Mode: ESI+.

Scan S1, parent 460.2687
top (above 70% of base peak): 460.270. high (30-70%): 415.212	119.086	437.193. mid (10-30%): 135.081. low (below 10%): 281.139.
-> Ion formula probably C26H38NO6+. tR 34 s.
Peaks: 119.086 C9H11+ | 135.081 C9H11O+ | 281.139 C15H21O5+ | 415.212 C24H31O6+ (C2H7N lost) | 460.270 C26H38NO6+ precursor

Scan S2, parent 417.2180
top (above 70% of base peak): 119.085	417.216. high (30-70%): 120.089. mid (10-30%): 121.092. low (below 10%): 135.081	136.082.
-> By mass alone: 135.081 C9H11O+, 119.085 C9H11+. No formula scored well. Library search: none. tR 35 s.

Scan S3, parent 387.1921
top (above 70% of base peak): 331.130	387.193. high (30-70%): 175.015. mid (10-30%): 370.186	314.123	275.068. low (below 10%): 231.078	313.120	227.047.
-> Ion formula probably C21H27N2O5+. Another ion of the same compound would help confirm this. tR 46 s.
Peaks: 231.078 C12H11N2O3+ | 275.068 C13H11N2O5+ | 313.120 C17H17N2O4+ (C4H10O lost) | 331.130 C17H19N2O5+ (C4H8 lost) | 387.193 C21H27N2O5+ precursor

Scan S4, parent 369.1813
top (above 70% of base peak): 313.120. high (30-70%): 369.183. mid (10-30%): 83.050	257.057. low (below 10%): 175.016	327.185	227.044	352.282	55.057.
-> Ion formula probably C21H25N2O4+. tR 47 s.
Peaks: 83.050 C5H7O+ | 227.044 C12H7N2O3+ | 257.057 C13H9N2O4+ | 313.120 C17H17N2O4+ (C4H8 lost) | 369.183 C21H25N2O4+ precursor

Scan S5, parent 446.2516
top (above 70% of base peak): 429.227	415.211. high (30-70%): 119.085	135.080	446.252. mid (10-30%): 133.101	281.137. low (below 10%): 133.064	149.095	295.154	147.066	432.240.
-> Mass differences fit NH3 to 429.227, CH5N to 415.211. By mass alone: 133.101 C10H13+, 119.085 C9H11+. Ranked ion formulas (unconfirmed): C25H36NO6+, score 0.31; C23H37NNaO6+, score 0.11. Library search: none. tR 51 s.

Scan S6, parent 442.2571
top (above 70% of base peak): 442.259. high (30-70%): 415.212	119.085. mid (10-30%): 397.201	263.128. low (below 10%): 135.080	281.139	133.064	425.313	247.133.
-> Mass differences fit C2H7N to 397.201. By mass alone: 119.085 C9H11+. No formula scored well. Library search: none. tR 53 s.

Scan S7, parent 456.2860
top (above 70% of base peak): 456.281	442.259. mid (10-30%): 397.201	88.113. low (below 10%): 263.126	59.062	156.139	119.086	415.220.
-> By mass alone: 156.139 C9H18NO+, 119.086 C9H11+, 88.113 C5H14N+. No formula scored well. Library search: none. tR 54 s.

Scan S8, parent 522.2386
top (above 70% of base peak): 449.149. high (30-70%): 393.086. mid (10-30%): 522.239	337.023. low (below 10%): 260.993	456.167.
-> Ranked ion formulas (unconfirmed): C23H40NO10S+, score 0.17. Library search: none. tR 54 s.

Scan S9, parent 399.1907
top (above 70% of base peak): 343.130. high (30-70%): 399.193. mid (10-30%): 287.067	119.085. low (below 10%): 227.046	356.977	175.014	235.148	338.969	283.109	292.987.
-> By mass alone: 119.085 C9H11+. Ranked ion formulas (unconfirmed): C22H27N2O5+, score 0.17. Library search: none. tR 57 s.

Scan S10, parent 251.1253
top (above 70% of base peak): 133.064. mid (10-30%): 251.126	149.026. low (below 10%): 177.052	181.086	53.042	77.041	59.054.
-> No formula scored well. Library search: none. tR 58 s.

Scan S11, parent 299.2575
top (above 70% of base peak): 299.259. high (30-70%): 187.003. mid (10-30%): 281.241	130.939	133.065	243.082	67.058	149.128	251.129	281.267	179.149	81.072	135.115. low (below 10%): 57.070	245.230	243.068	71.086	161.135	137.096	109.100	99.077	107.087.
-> Ion formula probably C18H35O3+. Much of the strong signal is not assigned to this ion. tR 58 s.

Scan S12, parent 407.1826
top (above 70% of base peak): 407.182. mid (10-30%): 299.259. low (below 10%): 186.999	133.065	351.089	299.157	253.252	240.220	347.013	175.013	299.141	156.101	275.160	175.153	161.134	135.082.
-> Ion formula C23H28NaO5+; adduct and structure open. Another ion of the same compound would help confirm this. tR 58 s.

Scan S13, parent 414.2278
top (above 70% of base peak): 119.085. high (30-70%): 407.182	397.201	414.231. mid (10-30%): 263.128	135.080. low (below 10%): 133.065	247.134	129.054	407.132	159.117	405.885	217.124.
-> Ion C24H32NO5+, likely [M+NH4]+ of C24H28O5; structure open. tR 58 s.
Peaks: 119.085 C9H11+ | 133.065 C9H9O+ | 135.080 C9H11O+ | 159.117 C12H15+ | 247.134 C15H19O3+ | 263.128 C15H19O4+ | 397.201 C24H29O5+ (NH3 lost) | 414.231 C24H32NO5+ precursor

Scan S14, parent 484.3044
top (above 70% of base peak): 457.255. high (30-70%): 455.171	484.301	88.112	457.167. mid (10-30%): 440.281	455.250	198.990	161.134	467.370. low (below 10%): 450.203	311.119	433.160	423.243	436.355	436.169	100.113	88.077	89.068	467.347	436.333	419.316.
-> By mass alone: 161.134 C12H17+, 100.113 C6H14N+, 88.112 C5H14N+. No formula scored well. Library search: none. tR 59 s.

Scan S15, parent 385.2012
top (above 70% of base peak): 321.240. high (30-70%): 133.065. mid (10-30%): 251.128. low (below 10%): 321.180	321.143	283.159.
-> Ion formula C23H29O5+; adduct and structure open. This scan alone may not settle the call. Much of the strong signal is not assigned to this ion. tR 61 s.

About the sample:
Source: Mus musculus
Material: plasma
Time: 10 months
Treatment: maternal control diet, no BPA
Dataset: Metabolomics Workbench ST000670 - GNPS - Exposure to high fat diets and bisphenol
